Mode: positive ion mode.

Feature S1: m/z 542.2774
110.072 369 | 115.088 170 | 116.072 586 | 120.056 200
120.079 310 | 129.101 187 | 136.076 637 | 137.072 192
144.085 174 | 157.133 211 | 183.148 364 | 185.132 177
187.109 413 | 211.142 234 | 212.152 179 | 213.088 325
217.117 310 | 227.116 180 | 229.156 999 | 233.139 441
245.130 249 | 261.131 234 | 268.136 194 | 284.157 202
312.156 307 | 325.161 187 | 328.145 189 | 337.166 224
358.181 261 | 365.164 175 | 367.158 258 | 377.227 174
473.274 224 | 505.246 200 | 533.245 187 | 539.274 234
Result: Fragments with one fitting formula: 116.072 C5H10NO2+, 115.088 C5H11N2O+. Retention 4.8 min.

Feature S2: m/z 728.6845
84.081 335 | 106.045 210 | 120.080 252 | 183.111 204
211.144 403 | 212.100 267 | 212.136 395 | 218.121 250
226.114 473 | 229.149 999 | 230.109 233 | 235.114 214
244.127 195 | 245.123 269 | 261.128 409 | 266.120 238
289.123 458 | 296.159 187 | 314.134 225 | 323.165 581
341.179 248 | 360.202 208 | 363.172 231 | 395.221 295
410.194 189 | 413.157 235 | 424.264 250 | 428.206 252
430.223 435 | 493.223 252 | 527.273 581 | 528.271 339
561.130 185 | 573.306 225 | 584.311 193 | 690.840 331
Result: Fragments with one fitting formula: 84.081 C5H10N+. Retention 4.9 min.

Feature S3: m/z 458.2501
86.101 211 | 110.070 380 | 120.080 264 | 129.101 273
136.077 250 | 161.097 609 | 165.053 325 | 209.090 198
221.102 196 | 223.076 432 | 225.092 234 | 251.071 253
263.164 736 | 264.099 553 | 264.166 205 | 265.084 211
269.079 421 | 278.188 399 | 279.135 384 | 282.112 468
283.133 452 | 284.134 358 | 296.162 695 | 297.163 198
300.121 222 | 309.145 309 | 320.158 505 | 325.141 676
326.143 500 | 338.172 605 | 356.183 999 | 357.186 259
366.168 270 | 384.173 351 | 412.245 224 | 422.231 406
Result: Neutral losses: 2 H2O to 422.231, CH2O2 to 412.245, C6H12O6 to 278.188. Likely formula C26H35NO6 ([M+H]+, ion C26H36NO6+). Retention 4.7 min.

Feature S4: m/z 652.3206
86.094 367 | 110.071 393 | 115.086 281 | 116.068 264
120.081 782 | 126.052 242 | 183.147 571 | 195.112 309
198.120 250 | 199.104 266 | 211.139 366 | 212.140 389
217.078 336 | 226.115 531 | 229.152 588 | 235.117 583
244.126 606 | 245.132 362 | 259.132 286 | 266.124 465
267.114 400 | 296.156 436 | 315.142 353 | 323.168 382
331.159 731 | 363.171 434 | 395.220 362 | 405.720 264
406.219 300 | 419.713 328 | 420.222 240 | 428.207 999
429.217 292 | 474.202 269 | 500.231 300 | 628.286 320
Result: Fragments with one fitting formula: 115.086 C5H11N2O+. Retention 4.7 min.

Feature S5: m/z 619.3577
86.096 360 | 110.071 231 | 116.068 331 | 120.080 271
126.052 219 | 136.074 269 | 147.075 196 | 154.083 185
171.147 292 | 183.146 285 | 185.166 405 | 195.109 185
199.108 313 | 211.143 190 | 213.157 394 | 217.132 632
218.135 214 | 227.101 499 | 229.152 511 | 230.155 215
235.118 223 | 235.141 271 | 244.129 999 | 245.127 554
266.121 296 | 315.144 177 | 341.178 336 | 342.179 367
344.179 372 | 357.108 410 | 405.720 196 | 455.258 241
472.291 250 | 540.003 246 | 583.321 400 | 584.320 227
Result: Neutral losses: H2O + NH3 to 584.320. Fragments with one fitting formula: 86.096 C5H12N+. Retention 4.4 min.

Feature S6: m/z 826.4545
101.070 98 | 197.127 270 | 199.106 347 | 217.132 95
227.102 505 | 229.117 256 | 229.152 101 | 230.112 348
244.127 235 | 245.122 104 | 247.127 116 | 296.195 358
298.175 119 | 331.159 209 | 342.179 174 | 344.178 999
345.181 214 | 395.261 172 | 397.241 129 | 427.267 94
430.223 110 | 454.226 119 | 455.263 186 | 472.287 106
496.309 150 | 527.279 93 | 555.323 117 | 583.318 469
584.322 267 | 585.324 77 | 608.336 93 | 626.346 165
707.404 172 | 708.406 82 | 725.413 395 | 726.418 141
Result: Fragments with one fitting formula: 101.070 C4H9N2O+. Retention 4.4 min.

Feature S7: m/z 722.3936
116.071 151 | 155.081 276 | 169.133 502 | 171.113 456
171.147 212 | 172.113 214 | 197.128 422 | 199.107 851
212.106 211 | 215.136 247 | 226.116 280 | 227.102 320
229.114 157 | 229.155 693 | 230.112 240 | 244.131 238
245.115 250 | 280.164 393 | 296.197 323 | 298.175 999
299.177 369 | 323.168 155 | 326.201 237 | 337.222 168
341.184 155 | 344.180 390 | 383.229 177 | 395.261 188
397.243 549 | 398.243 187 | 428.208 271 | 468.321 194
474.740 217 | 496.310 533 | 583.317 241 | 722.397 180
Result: Fragments with one fitting formula: 116.071 C5H10NO2+. Retention 4.4 min.

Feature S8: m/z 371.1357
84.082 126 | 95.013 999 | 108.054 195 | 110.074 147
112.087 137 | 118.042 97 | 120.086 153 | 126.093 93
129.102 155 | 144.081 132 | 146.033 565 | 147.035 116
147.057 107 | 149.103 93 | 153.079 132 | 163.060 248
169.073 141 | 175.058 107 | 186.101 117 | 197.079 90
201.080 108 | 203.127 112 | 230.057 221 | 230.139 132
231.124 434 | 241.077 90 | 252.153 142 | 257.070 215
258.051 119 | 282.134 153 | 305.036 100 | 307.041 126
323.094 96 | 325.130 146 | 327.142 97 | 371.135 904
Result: Neutral losses: CH2O2 to 325.130. Fragments with one fitting formula: 84.082 C5H10N+. Retention 4.8 min.

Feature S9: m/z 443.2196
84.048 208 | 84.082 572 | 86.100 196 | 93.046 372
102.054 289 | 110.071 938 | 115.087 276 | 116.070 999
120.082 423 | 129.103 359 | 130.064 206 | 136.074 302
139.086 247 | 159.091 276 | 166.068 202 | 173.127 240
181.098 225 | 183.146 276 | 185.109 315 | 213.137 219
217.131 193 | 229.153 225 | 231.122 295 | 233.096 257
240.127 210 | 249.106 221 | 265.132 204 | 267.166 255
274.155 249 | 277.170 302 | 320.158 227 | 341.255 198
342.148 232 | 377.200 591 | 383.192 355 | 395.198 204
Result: Fragments with one fitting formula: 116.070 C5H10NO2+, 115.087 C5H11N2O+, 102.054 C4H8NO2+, 84.082 C5H10N+. Retention 4.7 min.

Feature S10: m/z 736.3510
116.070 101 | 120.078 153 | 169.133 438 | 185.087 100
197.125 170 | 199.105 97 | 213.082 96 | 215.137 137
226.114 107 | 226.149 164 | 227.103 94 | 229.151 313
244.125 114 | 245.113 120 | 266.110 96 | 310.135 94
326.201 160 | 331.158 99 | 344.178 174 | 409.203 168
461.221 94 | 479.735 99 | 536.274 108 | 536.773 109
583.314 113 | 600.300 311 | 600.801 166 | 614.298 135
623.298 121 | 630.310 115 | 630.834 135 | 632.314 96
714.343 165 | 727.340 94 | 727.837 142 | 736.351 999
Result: Best ion formula, uncertain: C38H50N5O10+. This scan alone may not settle the call. Retention 4.4 min.

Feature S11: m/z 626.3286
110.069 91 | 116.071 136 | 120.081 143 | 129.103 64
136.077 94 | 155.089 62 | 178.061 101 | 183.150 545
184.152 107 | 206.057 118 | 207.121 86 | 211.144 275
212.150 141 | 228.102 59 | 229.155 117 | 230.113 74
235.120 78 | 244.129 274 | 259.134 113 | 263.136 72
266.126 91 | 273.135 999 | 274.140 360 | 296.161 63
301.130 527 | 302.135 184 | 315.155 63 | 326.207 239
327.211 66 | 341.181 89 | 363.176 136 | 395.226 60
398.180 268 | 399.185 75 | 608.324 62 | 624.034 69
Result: Likely formula C31H43N7O7 ([M+H]+, ion C31H44N7O7+). Retention 4.7 min.

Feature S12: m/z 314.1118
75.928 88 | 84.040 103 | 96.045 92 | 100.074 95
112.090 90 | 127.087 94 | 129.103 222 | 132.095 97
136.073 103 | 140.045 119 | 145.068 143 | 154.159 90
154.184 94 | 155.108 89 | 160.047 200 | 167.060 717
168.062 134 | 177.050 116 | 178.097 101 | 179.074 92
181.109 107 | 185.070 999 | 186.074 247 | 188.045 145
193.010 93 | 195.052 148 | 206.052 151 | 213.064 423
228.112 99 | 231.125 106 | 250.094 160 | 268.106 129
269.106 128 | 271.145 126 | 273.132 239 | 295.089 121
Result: Neutral losses: CH2O2 to 268.106, CH2O2 + H2O to 250.094, C5H7NO3 to 185.070. [M+H]+ of C16H15N3O4; best candidate, uncertain: CC(O)C(NC(=O)c1cc2c(cn1)[nH]c1ccccc12)C(=O)O. This scan alone may not settle the call. Retention 4.7 min.
Chance of each structure for C16H15N3O4 [M+H]+: CC(O)C(NC(=O)c1cc2c(cn1)[nH]c1ccccc12)C(=O)O (0.54); other (0.46)

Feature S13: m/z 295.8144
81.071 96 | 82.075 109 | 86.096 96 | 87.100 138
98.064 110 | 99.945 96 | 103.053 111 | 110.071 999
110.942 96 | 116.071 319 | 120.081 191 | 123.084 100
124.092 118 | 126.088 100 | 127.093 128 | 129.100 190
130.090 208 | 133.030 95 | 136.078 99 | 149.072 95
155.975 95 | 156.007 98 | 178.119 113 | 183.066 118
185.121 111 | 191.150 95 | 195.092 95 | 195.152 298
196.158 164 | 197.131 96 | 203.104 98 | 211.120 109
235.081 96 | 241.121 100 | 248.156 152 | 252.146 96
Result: Fragments with one fitting formula: 86.096 C5H12N+, 81.071 C6H9+. Retention 4.8 min.

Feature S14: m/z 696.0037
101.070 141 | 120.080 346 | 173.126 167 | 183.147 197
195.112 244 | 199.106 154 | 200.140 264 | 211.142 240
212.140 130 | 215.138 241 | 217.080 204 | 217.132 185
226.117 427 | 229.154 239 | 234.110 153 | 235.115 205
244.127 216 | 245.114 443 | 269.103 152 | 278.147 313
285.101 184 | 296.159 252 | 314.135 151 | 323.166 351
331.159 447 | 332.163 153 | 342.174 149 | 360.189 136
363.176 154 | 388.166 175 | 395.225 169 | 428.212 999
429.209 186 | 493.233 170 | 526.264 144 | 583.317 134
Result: Fragments with one fitting formula: 101.070 C4H9N2O+. Retention 4.4 min.

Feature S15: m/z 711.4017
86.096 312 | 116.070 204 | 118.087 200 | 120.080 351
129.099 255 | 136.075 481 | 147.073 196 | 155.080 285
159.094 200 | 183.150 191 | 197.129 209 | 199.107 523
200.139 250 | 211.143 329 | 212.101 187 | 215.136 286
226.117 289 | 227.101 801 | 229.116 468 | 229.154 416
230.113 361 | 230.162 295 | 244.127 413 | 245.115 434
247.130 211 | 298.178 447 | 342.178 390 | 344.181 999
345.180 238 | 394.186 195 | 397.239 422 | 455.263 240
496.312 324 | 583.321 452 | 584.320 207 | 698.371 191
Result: Fragments with one fitting formula: 118.087 C5H12NO2+, 116.070 C5H10NO2+, 86.096 C5H12N+. Retention 4.4 min.

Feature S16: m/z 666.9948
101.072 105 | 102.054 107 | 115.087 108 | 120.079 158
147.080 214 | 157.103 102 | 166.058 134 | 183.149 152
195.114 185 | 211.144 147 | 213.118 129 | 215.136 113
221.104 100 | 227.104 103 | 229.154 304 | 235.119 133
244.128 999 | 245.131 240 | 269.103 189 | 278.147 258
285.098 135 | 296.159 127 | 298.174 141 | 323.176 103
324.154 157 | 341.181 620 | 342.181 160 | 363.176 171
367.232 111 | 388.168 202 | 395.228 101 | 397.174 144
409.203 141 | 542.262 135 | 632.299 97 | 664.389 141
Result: Fragments with one fitting formula: 115.087 C5H11N2O+, 102.054 C4H8NO2+, 101.072 C4H9N2O+. Retention 4.7 min.

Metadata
Source given for the study: environmental samples
Acquired on: maXis
Study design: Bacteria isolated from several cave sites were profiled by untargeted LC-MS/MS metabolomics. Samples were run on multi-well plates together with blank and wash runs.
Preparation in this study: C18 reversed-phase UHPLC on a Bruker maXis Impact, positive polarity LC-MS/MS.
Material: bacterial isolate
Setting: cave
Project: Cave Bacteria Metabolic Profiling
Tags: Cave Bacteria
